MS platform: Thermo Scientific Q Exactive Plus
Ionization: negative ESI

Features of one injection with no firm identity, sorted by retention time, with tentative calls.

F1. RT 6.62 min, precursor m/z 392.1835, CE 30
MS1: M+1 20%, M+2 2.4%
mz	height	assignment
71.0251	3130	C2H3N2O-
91.0555	315
96.0092	1274	C4H2NO2-
98.0247	1096	C4H4NO2-
109.0170	6670	C5H3NO2-•
116.0719	361
130.0873	2319	C6H12NO2-
138.0928	377
140.1089	315
146.0614	607	C9H8NO-
163.0882	2301	C9H11N2O-
166.0873	2839	C9H12NO2-
210.0775	10000	C10H12NO4-
210.0982	421	C7H16NO6-
260.1049	407	C13H14N3O3-
374.1727	8989	C19H24N3O5- loss of H2O
375.1767	324
392.1833	896	C19H26N3O6- (precursor)
Result: Ion C19H26N3O6-, likely [M-H]- of C19H27N3O6; structure open. Likely class: Polypeptides.
Candidates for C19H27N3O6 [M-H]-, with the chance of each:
Phe-Asp-Ile, CCC(C)C(NC(=O)C(CC(=O)O)NC(=O)C(N)Cc1ccccc1)C(=O)O 0.09
Phe-Asp-Leu, CC(C)CC(NC(=O)C(CC(=O)O)NC(=O)C(N)Cc1ccccc1)C(=O)O 0.03
none of these 0.88

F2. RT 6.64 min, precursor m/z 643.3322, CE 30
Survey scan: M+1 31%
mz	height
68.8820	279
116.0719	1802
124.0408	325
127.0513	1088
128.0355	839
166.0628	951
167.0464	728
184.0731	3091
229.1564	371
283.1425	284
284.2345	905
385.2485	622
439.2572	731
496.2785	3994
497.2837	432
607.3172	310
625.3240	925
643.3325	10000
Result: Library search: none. Formula: undetermined. By mass alone: 128.0355 C5H6NO3-, 127.0513 C5H7N2O2-, 124.0408 C6H6NO2-, 116.0719 C5H10NO2-.

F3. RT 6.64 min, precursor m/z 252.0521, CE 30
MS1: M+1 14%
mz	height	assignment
71.0139	677	C3H3O2-
93.0349	448	C6H5O-
115.0039	1310	C4H3O4-
118.0303	480	C7H4NO-
127.1466	236
132.0309	310
136.0405	10000	C7H6NO2-
137.0247	709	C7H5O3-
137.0445	261
164.0724	919	C9H10NO2- loss of C2O4
208.0447	261
208.0631	748
225.8610	297
252.0521	2964	C11H10NO6- (precursor)
Result: Likely N-Salicyloylaspartic acid, O=C(O)CC(NC(=O)c1ccccc1O)C(=O)O (C11H11NO6, [M-H]-). Likely class: Carboxylic acids and derivatives.
Candidates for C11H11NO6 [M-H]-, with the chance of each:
N-Salicyloylaspartic acid, O=C(O)CC(NC(=O)c1ccccc1O)C(=O)O 0.74
none of these 0.26

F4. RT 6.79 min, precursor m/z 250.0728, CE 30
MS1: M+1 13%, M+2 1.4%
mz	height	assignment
58.0299	1654	C2H4NO-
62.9209	445
69.0981	1562
91.0554	837	C7H7-
127.9086	495
147.0454	3269	C9H7O2-
164.0721	10000	C9H10NO2- loss of C3H2O3
206.0826	8379	C11H12NO3- loss of CO2
Result: [M-H]- of C12H13NO5; best candidate, uncertain: n-carboxyacetyl-d-phenylalanine, O=C(O)CC(=O)NC(Cc1ccccc1)C(=O)O. Likely class: Carboxylic acids and derivatives.
Candidates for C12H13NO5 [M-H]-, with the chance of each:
n-carboxyacetyl-d-phenylalanine, O=C(O)CC(=O)NC(Cc1ccccc1)C(=O)O 0.70
none of these 0.30

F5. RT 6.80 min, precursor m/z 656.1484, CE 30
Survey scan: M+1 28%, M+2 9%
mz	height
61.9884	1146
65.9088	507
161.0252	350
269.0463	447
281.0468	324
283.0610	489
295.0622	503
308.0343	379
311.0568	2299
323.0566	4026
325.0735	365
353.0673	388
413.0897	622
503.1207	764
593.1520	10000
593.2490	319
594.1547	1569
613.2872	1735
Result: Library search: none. Ranked ion formulas (unconfirmed): C38H27NO8P-, score 0.42.

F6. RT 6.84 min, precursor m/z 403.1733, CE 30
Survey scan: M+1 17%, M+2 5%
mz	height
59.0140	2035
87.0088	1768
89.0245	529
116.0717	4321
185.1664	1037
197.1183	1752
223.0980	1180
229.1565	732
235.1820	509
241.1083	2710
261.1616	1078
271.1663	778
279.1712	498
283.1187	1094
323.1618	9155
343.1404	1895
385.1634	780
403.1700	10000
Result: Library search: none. Ranked ion formulas (unconfirmed): C17H27N2O9-, score 0.70; C18H31N2O4S2-, score 0.16. Top candidate: [M-H]- of C17H28N2O9. Assuming C17H27N2O9-: fragments: 343.1404 C16H23O8-, 323.1618 C16H23N2O5-, 283.1187 C14H19O6-, 279.1712 C15H23N2O3-, 271.1663 C13H23N2O4-, 261.1616 C15H21N2O2-, 241.1083 C12H17O5-, 235.1820 C14H23N2O-, 229.1565 C11H21N2O3-, 223.0980 C12H15O4-, 197.1183 C11H17O3-, 185.1664 C10H21N2O-, 116.0717 C5H10NO2-, 89.0245 C3H5O3-, 87.0088 C3H3O3-, 59.0140 C2H3O2-.

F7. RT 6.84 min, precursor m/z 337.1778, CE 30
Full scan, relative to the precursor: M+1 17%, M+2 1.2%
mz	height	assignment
73.0297	126
110.0372	132
114.0559	186
116.0717	10000	C5H10NO2-
117.0751	197
124.0401	207
137.0481	101
142.0508	836	C6H8NO3-
166.1232	128
176.1082	115
180.0911	108
194.1189	448	C11H16NO2-
223.1093	126
235.1445	124
263.1402	213
337.1773	2313	C17H25N2O5- (precursor)
Result: Ion formula probably C17H25N2O5-.

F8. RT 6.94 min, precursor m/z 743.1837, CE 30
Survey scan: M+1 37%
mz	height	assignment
71.0139	1676	C3H3O2-
115.0038	599	C4H3O4-
133.1437	162
135.0453	450	C8H7O2-
136.0530	303
195.0664	10000	C10H11O4-
196.0699	353
281.0653	160
311.0787	5200
312.0822	264
431.0976	723	C21H19O10-
432.1005	159
471.6997	146
545.0135	178
602.3297	162
Result: Ion formula probably C35H35O18-.
